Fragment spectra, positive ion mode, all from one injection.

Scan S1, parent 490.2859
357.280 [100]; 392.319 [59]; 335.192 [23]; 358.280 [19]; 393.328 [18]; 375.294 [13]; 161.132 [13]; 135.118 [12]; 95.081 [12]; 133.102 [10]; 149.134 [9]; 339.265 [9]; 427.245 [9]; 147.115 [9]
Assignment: The ion is C24H44NO7S+. This scan alone may not settle the call. Estimated probability 0.95. Elutes at 334 s.

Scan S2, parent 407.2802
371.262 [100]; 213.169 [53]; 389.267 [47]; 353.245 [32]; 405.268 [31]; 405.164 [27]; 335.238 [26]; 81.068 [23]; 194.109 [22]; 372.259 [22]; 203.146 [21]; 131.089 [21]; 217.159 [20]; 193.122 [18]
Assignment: Neutral losses: H2O to 389.267, 3 H2O to 353.245. Main product ions: 389.267 C24H37O4+, 353.245 C24H33O2+. The ion is C24H39O5+. Elutes at 335 s.

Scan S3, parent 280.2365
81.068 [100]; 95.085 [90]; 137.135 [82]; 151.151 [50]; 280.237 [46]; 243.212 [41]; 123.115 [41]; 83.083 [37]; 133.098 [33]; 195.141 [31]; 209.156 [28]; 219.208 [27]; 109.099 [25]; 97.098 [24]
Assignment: Ion formula probably C18H31O2+. The selected precursor is its M+1 isotope peak. Elutes at 345 s.

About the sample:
Organism: Mus musculus
MS platform: maXis
Preparation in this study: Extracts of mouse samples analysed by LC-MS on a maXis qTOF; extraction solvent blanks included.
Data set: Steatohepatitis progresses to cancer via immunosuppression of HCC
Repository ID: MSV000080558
